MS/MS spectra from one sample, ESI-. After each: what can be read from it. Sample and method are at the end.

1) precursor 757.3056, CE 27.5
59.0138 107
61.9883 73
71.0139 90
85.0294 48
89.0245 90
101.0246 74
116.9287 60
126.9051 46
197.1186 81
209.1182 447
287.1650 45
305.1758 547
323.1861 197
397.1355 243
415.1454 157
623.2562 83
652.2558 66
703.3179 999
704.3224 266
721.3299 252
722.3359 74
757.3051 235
Neutral losses: HCl to 721.3299. By mass alone: 101.0246 C4H5O3-, 89.0245 C3H5O3-, 71.0139 C3H3O2-, 59.0138 C2H3O2-. Formula: undetermined. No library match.

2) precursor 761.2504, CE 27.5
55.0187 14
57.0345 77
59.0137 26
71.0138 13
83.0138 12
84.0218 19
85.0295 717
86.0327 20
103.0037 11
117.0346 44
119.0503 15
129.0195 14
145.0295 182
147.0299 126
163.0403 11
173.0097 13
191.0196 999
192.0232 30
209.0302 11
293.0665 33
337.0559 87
By mass alone: 85.0295 C4H5O2-, 57.0345 C3H5O-. Formula: undetermined. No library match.

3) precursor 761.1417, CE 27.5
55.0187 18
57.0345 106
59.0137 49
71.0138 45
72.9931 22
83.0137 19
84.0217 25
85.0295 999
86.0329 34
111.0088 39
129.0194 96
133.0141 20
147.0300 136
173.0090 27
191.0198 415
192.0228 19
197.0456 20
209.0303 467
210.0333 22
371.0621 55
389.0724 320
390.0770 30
By mass alone: 129.0194 C5H5O4-, 85.0295 C4H5O2-, 57.0345 C3H5O-. Formula: undetermined. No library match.

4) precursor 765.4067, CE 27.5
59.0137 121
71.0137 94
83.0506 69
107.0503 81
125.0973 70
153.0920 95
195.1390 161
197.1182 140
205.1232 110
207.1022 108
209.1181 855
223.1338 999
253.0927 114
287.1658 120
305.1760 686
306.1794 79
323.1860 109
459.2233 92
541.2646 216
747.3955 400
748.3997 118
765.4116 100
Tentative composition C40H61O14-. Confidence 0.81.
Peaks:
59.0137: C2H3O2-
71.0137: C3H3O2-
83.0506: C5H7O-
107.0503: C7H7O-
125.0973: C8H13O-
153.0920: C9H13O2-
195.1390: C12H19O2-
197.1182: C11H17O3-
205.1232: C13H17O2-
209.1181: C12H17O3-
223.1338: C13H19O3-
253.0927: C9H17O8-
287.1658: C18H23O3-
305.1760: C18H25O4-
459.2233: C22H35O10-
747.3955: C40H59O13- (loss of H2O)
765.4116: precursor

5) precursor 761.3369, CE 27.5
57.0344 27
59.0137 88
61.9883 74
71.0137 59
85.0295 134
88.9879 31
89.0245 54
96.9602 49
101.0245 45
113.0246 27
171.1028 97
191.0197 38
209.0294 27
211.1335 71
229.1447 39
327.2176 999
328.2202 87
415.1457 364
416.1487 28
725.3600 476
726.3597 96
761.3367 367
Neutral losses: HCl to 725.3600. By mass alone: 171.1028 C9H15O3-, 89.0245 C3H5O3-, 85.0295 C4H5O2-, 71.0137 C3H3O2-, 59.0137 C2H3O2-. Formula: undetermined. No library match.

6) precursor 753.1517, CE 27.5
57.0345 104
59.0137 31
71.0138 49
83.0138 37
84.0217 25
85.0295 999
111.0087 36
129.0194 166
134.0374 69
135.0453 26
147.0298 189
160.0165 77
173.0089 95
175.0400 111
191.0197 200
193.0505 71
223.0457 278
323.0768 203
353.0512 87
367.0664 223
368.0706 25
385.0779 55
C32H33O21-; most likely C32H34O21 as [M-H]-. No structure assigned. Confidence 0.82.
Peaks:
57.0345: C3H5O-
71.0138: C3H3O2-
85.0295: C4H5O2-
129.0194: C5H5O4-
147.0298: C5H7O5-
173.0089: C6H5O6-
175.0400: C10H7O3-
191.0197: C6H7O7-
193.0505: C10H9O4-
223.0457: C7H11O8-
353.0512: C15H13O10-
385.0779: C16H17O11-

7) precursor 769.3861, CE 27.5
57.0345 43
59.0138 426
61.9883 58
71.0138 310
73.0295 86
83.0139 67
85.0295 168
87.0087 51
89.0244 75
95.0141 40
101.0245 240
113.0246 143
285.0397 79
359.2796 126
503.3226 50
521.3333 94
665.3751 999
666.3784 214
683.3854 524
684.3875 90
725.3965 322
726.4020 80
C35H61O18-; most likely C35H62O18 as [M-H]-. No structure assigned. Confidence 0.88.
Peaks:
57.0345: C3H5O-
59.0138: C2H3O2-
71.0138: C3H3O2-
73.0295: C3H5O2-
83.0139: C4H3O2-
85.0295: C4H5O2-
87.0087: C3H3O3-
89.0244: C3H5O3-
95.0141: C5H3O2-
101.0245: C4H5O3-
113.0246: C5H5O3-
503.3226: C26H47O9-
521.3333: C26H49O10-
665.3751: C32H57O14- (loss of C3H4O4)
683.3854: C32H59O15- (loss of C3H2O3)
725.3965: C34H61O16- (loss of CO2)

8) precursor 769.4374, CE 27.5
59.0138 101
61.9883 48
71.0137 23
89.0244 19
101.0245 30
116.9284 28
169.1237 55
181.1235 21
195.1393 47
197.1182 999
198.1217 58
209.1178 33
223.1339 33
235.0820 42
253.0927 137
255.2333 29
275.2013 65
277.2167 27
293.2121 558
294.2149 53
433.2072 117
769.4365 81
Tentative composition C40H65O14-. Confidence 0.51.
Peaks:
59.0138: C2H3O2-
169.1237: C10H17O2-
195.1393: C12H19O2-
197.1182: C11H17O3-
235.0820: C9H15O7-
253.0927: C9H17O8-
293.2121: C18H29O3-
769.4365: precursor

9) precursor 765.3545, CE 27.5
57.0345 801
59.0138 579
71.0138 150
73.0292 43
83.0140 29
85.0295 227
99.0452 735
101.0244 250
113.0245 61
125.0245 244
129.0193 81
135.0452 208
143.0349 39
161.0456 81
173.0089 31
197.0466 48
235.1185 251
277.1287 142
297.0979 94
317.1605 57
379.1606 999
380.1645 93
By mass alone: 125.0245 C6H5O3-, 113.0245 C5H5O3-, 101.0244 C4H5O3-, 99.0452 C5H7O2-, 85.0295 C4H5O2-, 71.0138 C3H3O2-, 59.0138 C2H3O2-, 57.0345 C3H5O-. Formula: undetermined. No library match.

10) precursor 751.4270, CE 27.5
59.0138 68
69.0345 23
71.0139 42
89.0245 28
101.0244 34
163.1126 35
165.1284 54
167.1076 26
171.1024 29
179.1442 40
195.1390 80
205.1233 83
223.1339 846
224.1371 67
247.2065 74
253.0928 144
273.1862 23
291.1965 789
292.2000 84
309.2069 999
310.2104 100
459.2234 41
By mass alone: 165.1284 C11H17O-, 59.0138 C2H3O2-. Formula: undetermined. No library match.

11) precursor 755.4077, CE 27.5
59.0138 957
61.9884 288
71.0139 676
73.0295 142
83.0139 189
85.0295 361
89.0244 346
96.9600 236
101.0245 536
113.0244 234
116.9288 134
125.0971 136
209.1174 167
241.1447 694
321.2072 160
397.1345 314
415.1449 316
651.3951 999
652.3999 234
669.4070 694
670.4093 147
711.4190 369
Composition C35H63O17-; not identified further. Confidence 0.93.
Peaks:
59.0138: C2H3O2-
71.0139: C3H3O2-
73.0295: C3H5O2-
83.0139: C4H3O2-
85.0295: C4H5O2-
89.0244: C3H5O3-
101.0245: C4H5O3-
113.0244: C5H5O3-
125.0971: C8H13O-
241.1447: C13H21O4-
321.2072: C19H29O4-
669.4070: C32H61O14- (loss of C3H2O3)
711.4190: C34H63O15- (loss of CO2)

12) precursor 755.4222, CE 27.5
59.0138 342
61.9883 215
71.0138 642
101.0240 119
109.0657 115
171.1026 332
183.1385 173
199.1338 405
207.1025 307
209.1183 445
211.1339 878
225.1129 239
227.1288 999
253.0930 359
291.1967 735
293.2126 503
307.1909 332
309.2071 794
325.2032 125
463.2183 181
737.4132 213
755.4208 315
Neutral losses: H2O to 737.4132. By mass alone: 109.0657 C7H9O-, 71.0138 C3H3O2-, 59.0138 C2H3O2-. Formula: undetermined. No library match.

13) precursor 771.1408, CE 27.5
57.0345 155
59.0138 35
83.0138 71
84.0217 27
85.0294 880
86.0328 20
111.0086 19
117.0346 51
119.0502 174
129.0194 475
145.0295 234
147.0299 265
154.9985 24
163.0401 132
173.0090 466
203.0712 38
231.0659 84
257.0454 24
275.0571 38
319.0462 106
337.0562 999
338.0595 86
By mass alone: 85.0294 C4H5O2-, 83.0138 C4H3O2-, 57.0345 C3H5O-. Formula: undetermined. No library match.

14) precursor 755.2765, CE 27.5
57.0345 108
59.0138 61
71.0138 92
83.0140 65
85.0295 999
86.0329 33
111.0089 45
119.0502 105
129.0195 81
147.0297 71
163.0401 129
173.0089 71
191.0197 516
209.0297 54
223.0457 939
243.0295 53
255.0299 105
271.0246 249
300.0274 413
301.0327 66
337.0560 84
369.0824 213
Tentative composition C35H47O18-. Confidence 0.77.
Peaks:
57.0345: C3H5O-
59.0138: C2H3O2-
71.0138: C3H3O2-
83.0140: C4H3O2-
85.0295: C4H5O2-
111.0089: C5H3O3-
119.0502: C8H7O-
129.0195: C5H5O4-
147.0297: C5H7O5-
163.0401: C9H7O3-
173.0089: C6H5O6-
191.0197: C6H7O7-
223.0457: C7H11O8-
300.0274: C15H8O7-•
369.0824: C16H17O10-

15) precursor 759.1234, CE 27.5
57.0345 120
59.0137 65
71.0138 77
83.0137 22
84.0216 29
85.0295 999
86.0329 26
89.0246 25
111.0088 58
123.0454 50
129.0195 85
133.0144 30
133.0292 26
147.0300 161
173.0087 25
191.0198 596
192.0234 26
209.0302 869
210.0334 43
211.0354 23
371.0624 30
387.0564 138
By mass alone: 147.0300 C5H7O5-, 129.0195 C5H5O4-, 111.0088 C5H3O3-, 85.0295 C4H5O2-, 71.0138 C3H3O2-, 59.0137 C2H3O2-, 57.0345 C3H5O-. Formula: undetermined. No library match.

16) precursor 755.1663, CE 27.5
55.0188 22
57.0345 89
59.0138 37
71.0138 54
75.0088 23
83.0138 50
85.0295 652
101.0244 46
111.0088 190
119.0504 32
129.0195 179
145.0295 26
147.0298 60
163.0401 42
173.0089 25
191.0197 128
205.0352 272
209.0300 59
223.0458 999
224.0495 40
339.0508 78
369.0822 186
By mass alone: 129.0195 C5H5O4-, 111.0088 C5H3O3-, 85.0295 C4H5O2-, 71.0138 C3H3O2-, 57.0345 C3H5O-. Formula: undetermined. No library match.

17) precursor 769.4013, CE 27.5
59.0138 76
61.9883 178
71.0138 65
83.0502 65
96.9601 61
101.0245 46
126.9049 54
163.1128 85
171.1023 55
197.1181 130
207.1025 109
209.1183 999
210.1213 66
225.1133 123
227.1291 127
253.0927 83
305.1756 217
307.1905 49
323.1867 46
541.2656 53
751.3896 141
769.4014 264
By mass alone: 163.1128 C11H15O-, 83.0502 C5H7O-, 71.0138 C3H3O2-, 59.0138 C2H3O2-. Formula: undetermined. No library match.

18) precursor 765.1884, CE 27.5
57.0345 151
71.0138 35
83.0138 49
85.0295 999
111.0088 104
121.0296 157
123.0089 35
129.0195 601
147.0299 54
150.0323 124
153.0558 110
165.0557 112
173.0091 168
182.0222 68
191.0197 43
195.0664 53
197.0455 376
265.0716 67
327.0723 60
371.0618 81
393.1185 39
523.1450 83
By mass alone: 153.0558 C8H9O3-, 129.0195 C5H5O4-, 111.0088 C5H3O3-, 85.0295 C4H5O2-, 57.0345 C3H5O-. Formula: undetermined. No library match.

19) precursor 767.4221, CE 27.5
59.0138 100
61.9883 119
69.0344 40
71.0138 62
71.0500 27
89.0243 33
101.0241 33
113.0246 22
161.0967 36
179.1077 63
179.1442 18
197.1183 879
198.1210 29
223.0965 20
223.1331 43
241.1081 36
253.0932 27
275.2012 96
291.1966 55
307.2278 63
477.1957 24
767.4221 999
Tentative composition C40H63O14-. Confidence 0.50.
Peaks:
59.0138: C2H3O2-
69.0344: C4H5O-
71.0138: C3H3O2-
161.0967: C11H13O-
179.1077: C11H15O2-
197.1183: C11H17O3-
241.1081: C12H17O5-
291.1966: C18H27O3-
307.2278: C19H31O3-
767.4221: precursor

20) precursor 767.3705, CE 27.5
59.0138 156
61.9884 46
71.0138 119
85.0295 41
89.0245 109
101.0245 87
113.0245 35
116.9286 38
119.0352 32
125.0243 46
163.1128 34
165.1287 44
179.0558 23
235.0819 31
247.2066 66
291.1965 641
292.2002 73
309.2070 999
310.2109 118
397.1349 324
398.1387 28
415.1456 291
Tentative composition C35H59O18-. Confidence 0.56.
Peaks:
59.0138: C2H3O2-
71.0138: C3H3O2-
85.0295: C4H5O2-
89.0245: C3H5O3-
101.0245: C4H5O3-
125.0243: C6H5O3-
165.1287: C11H17O-
247.2066: C17H27O-
291.1965: C18H27O3-
309.2070: C18H29O4-
397.1349: C15H25O12-
415.1456: C15H27O13-

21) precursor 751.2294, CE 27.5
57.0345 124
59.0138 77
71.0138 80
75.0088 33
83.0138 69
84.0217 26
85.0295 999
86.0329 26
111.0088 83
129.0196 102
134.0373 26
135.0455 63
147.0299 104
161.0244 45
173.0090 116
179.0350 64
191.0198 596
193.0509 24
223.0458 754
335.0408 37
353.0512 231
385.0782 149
Tentative composition C31H43O21-. Confidence 0.61.
Peaks:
57.0345: C3H5O-
59.0138: C2H3O2-
71.0138: C3H3O2-
83.0138: C4H3O2-
85.0295: C4H5O2-
111.0088: C5H3O3-
129.0196: C5H5O4-
135.0455: C8H7O2-
147.0299: C5H7O5-
161.0244: C9H5O3-
173.0090: C6H5O6-
179.0350: C9H7O4-
191.0198: C6H7O7-
223.0458: C7H11O8-
353.0512: C15H13O10-
385.0782: C16H17O11-

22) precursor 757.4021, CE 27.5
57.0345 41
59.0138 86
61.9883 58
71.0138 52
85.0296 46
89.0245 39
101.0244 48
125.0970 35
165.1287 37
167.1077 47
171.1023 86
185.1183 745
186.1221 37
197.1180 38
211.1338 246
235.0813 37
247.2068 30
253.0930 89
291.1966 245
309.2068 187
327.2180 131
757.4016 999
By mass alone: 101.0244 C4H5O3-, 89.0245 C3H5O3-, 85.0296 C4H5O2-, 71.0138 C3H3O2-, 59.0138 C2H3O2-, 57.0345 C3H5O-. Formula: undetermined. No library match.

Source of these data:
Source given for the study: Begonia cucullata
Acquired on: Q Exactive
Data set: Reference metabolome of Begonia cucullata, several tissues, redundant spectra removed
